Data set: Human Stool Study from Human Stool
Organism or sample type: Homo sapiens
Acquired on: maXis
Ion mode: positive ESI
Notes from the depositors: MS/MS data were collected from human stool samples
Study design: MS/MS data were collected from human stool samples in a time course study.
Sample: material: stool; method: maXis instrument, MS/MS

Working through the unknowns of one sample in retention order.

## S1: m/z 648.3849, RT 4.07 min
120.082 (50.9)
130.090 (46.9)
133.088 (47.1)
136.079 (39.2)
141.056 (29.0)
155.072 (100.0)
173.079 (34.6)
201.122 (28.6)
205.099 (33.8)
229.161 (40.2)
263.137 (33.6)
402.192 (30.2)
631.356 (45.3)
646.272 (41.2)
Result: Tentative composition C28H58NO15+. This scan alone may not settle the call.

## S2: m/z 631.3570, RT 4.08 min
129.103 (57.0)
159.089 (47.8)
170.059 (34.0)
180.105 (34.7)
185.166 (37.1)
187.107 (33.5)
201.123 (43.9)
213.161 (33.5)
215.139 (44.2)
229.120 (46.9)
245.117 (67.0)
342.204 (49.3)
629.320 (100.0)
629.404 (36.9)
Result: Not annotated.

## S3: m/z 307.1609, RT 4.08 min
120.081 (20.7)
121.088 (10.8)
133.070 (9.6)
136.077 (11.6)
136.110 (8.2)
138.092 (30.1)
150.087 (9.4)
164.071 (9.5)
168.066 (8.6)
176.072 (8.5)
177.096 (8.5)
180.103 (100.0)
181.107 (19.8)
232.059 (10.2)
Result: By mass alone: 136.077 C8H10NO+, 120.081 C8H10N+.

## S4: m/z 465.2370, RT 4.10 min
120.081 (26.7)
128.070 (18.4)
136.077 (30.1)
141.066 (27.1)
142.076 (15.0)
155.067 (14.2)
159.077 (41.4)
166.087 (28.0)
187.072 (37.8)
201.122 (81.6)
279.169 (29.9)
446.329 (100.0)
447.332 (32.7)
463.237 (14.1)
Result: By mass alone: 159.077 C6H11N2O3+, 141.066 C6H9N2O2+, 136.077 C8H10NO+, 120.081 C8H10N+.

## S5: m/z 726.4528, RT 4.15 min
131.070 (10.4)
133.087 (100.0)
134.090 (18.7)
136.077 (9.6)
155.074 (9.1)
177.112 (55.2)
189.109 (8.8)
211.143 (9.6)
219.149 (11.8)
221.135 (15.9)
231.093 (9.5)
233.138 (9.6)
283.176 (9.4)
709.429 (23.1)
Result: By mass alone: 136.077 C8H10NO+.

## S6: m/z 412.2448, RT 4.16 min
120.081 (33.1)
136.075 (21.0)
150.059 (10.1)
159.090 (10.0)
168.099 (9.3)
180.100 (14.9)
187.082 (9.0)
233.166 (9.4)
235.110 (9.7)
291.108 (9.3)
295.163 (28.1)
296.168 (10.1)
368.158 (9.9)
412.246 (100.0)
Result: By mass alone: 120.081 C8H10N+.

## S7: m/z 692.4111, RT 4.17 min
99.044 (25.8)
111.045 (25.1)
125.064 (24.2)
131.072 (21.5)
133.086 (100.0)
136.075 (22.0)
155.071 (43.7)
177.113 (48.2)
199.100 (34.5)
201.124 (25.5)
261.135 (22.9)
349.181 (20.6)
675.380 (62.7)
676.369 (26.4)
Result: Tentative composition C30H62NO16+. This ion alone may not settle the call. Estimated probability 0.81.
Assigned peaks: m/z 675.380 C30H59O16+ loss of NH3; m/z 349.181 C23H25O3+; m/z 261.135 C12H21O6+; m/z 199.100 C13H13NO+•; m/z 177.113 C8H17O4+; m/z 155.071 C8H11O3+; m/z 133.086 C6H13O3+; m/z 131.072 C6H11O3+; m/z 111.045 C6H7O2+; m/z 99.044 C5H7O2+

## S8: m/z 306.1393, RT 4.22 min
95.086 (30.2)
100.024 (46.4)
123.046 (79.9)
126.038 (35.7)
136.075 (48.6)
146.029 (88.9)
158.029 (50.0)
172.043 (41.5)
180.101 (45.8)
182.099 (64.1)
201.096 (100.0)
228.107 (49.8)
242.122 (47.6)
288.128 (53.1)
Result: Ion C13H24NO5S+, likely [M+H]+ of C13H23NO5S; structure open. Estimated probability 0.80.
Assigned peaks: m/z 288.128 C13H22NO4S+ loss of H2O; m/z 242.122 C12H20NO2S+ loss of CH2O2 + H2O; m/z 228.107 C11H18NO2S+ loss of C2H6O3; m/z 201.096 C10H17O2S+ loss of C3H7NO3; m/z 182.099 C10H16NS+ loss of C3H8O5; m/z 172.043 C7H10NO2S+ loss of C6H14O3; m/z 158.029 C6H8NO2S+ loss of C7H16O3; m/z 126.038 C6H8NS+ loss of C7H16O5; m/z 123.046 C7H7O2+ loss of C6H17NO3S; m/z 95.086 C7H11+

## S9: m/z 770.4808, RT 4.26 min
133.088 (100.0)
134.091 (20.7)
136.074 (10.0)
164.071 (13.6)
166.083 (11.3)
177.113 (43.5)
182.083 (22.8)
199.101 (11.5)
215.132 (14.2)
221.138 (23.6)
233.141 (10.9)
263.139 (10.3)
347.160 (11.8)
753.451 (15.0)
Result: Precursor loses NH3 to 753.451.

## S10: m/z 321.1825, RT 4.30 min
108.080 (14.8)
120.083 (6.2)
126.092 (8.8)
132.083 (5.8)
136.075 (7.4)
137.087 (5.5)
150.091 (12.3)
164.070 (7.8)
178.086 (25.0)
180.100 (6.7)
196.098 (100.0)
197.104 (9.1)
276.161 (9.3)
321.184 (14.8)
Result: Tentative composition C17H25N2O4+. This spectrum alone may not be enough to confirm it. Estimated probability 0.72.
Assigned peaks: m/z 321.184 precursor; m/z 276.161 C16H22NO3+ loss of CH3NO; m/z 196.098 C10H14NO3+ loss of C7H11NO; m/z 178.086 C10H12NO2+ loss of C7H13NO2; m/z 126.092 C7H12NO+ loss of C10H13NO3; m/z 108.080 C7H10N+

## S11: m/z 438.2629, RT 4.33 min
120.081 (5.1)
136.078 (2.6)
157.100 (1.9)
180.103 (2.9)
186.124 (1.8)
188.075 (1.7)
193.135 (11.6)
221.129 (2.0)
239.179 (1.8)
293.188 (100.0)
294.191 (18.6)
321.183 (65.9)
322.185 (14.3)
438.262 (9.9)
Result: Tentative composition C22H36N3O6+. Estimated probability 0.79.
Assigned peaks: m/z 438.262 precursor; m/z 321.183 C17H25N2O4+ loss of C5H11NO2; m/z 293.188 C16H25N2O3+ loss of C6H11NO3; m/z 193.135 C11H17N2O+; m/z 120.081 C8H10N+

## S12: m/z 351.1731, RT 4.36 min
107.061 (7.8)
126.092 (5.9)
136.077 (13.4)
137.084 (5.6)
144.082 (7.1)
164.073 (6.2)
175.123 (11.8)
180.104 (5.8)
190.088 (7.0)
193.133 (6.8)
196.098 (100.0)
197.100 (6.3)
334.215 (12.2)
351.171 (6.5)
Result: By mass alone: 144.082 C10H10N+, 136.077 C8H10NO+, 126.092 C7H12NO+.

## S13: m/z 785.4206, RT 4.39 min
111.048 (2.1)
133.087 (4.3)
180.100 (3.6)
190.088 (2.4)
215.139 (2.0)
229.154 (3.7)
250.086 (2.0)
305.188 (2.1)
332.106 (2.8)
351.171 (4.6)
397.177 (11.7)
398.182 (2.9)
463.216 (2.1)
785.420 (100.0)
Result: By mass alone: 133.087 C6H13O3+.

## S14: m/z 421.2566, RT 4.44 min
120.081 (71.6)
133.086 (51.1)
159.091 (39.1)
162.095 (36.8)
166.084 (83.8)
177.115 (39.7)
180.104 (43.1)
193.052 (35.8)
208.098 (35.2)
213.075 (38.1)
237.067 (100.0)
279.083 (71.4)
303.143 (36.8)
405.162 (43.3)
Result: By mass alone: 120.081 C8H10N+.

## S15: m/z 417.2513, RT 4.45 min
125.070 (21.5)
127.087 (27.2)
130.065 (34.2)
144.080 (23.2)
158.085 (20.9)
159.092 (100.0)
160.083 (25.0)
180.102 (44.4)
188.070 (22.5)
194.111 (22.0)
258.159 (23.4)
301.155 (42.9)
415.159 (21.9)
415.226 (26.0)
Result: By mass alone: 159.092 C10H11N2+, 130.065 C9H8N+.

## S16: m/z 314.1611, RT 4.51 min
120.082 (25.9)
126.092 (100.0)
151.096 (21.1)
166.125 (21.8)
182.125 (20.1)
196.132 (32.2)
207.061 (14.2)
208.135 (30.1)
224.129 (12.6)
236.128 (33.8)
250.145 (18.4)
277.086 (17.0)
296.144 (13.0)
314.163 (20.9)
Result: Precursor loses CH2O2 + H2O to 250.145. By mass alone: 120.082 C8H10N+.

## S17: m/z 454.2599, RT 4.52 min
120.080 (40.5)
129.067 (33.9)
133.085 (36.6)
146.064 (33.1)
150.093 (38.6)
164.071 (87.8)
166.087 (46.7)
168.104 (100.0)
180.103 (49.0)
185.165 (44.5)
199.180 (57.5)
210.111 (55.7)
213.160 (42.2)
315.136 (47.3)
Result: By mass alone: 168.104 C9H14NO2+, 150.093 C9H12NO+.

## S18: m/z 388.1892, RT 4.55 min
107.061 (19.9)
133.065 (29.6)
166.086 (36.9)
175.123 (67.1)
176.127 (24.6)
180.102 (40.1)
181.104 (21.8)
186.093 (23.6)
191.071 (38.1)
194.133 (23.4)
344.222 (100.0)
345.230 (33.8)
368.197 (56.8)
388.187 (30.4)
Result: Ion C20H26N3O5+, likely [M+H]+ of C20H25N3O5; structure open. This scan alone may not settle the call. Estimated probability 0.77.
Assigned peaks: m/z 388.187 precursor; m/z 191.071 C11H11O3+ loss of C9H15N3O2; m/z 186.093 C12H12NO+; m/z 180.102 C10H14NO2+; m/z 175.123 C11H15N2+; m/z 133.065 C9H9O+; m/z 107.061 C6H7N2+

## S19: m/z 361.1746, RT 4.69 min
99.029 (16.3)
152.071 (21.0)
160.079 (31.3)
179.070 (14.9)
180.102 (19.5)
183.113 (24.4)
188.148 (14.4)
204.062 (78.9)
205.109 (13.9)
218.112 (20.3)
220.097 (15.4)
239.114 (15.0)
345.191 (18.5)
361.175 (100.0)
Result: Unassigned.

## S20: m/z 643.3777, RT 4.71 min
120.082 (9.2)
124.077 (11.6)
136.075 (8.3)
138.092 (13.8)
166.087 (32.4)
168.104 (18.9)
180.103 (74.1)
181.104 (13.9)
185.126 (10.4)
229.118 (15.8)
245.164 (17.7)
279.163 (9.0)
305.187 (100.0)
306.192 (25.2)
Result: By mass alone: 168.104 C9H14NO2+, 138.092 C8H12NO+, 124.077 C7H10NO+, 120.082 C8H10N+.

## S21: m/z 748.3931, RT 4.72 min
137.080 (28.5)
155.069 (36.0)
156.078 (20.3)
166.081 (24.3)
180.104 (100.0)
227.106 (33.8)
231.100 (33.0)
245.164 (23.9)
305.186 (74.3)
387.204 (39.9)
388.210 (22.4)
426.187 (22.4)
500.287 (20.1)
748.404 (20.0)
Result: Unassigned.

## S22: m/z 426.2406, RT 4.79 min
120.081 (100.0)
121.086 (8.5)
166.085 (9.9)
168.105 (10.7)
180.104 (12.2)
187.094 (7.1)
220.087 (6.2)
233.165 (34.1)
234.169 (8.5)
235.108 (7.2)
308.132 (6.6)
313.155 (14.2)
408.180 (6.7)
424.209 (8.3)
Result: Tentative composition C24H32N3O4+. Estimated probability 0.64.
Assigned peaks: m/z 313.155 C18H21N2O3+ loss of C6H11NO; m/z 235.108 C12H15N2O3+ loss of C12H17NO; m/z 233.165 C14H21N2O+ loss of C10H11NO3; m/z 220.087 C14H10N3+; m/z 180.104 C10H14NO2+; m/z 120.081 C8H10N+
Chance of each structure for C24H31N3O4 [M+H]+: 0.21 Phe-Leu-Phe, CC(C)CC(NC(=O)C(N)Cc1ccccc1)C(=O)NC(Cc1ccccc1)C(=O)O; 0.17 Leu-Phe-Phe, CC(C)CC(N)C(=O)NC(Cc1ccccc1)C(=O)NC(Cc1ccccc1)C(=O)O; 0.10 Ile-Phe-Phe, CCC(C)C(N)C(=O)NC(Cc1ccccc1)C(=O)NC(Cc1ccccc1)C(=O)O; 0.03 Phe-Phe-Leu, CC(C)CC(NC(=O)C(Cc1ccccc1)NC(=O)C(N)Cc1ccccc1)C(=O)O; 0.03 Phe-Ile-Phe, CCC(C)C(NC(=O)C(N)Cc1ccccc1)C(=O)NC(Cc1ccccc1)C(=O)O; 0.46 none of these

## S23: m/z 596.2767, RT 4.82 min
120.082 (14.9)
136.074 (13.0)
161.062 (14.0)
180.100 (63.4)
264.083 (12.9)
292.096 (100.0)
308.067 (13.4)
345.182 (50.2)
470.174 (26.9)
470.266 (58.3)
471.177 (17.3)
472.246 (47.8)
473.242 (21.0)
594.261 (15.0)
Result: By mass alone: 120.082 C8H10N+.

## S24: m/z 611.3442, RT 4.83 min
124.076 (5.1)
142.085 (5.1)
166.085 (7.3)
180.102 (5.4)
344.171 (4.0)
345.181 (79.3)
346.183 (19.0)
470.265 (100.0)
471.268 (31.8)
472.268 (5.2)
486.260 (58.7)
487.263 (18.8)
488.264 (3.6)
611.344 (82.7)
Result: Tentative composition C33H47N4O7+. Estimated probability 0.64.
Assigned peaks: m/z 611.344 precursor; m/z 486.260 C26H36N3O6+ loss of C7H11NO; m/z 470.265 C26H36N3O5+ loss of C7H11NO2; m/z 345.181 C19H25N2O4+; m/z 344.171 C16H26NO7+; m/z 124.076 C7H10NO+

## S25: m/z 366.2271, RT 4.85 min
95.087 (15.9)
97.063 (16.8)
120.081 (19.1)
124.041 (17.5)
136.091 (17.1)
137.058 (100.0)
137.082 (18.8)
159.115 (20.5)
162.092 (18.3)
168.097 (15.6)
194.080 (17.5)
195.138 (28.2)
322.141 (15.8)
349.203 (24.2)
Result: By mass alone: 124.041 C6H6NO2+, 120.081 C8H10N+.

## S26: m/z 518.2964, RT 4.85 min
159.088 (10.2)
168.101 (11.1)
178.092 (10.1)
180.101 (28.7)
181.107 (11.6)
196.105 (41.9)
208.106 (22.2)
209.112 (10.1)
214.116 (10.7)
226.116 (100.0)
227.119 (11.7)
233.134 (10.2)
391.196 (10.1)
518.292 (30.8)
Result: Unassigned.

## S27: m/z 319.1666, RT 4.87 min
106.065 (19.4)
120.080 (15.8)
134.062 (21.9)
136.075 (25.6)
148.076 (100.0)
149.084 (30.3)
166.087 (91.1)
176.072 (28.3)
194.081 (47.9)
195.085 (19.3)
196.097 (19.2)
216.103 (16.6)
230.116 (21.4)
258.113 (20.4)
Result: Tentative composition C17H23N2O4+. Estimated probability 0.55.
Assigned peaks: m/z 258.113 C15H16NO3+ loss of C2H7NO; m/z 216.103 C13H14NO2+ loss of C4H9NO2; m/z 196.097 C10H14NO3+ loss of C7H9NO; m/z 194.081 C10H12NO3+ loss of C7H11NO; m/z 176.072 C10H10NO2+ loss of C7H13NO2; m/z 166.087 C9H12NO2+ loss of C8H11NO2; m/z 149.084 C9H11NO+•; m/z 148.076 C9H10NO+ loss of C8H13NO3; m/z 106.065 C7H8N+

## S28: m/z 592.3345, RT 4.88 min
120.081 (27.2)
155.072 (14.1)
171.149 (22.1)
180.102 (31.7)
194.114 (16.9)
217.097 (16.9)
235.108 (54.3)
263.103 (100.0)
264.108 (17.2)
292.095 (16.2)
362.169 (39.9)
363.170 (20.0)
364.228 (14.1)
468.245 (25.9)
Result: By mass alone: 120.081 C8H10N+.

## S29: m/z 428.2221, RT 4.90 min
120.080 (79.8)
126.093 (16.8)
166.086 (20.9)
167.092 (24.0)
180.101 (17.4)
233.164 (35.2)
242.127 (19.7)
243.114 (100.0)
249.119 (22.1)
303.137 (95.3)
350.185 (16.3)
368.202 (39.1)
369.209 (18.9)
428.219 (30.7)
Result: Tentative composition C23H30N3O5+. Estimated probability 0.55.
Assigned peaks: m/z 428.219 precursor; m/z 350.185 C18H26N2O5+•; m/z 303.137 C16H19N2O4+ loss of C7H11NO; m/z 243.114 C14H15N2O2+ loss of C9H15NO3; m/z 242.127 C11H18N2O4+•; m/z 167.092 C6H15O5+; m/z 166.086 C9H12NO2+; m/z 126.093 C7H12NO+
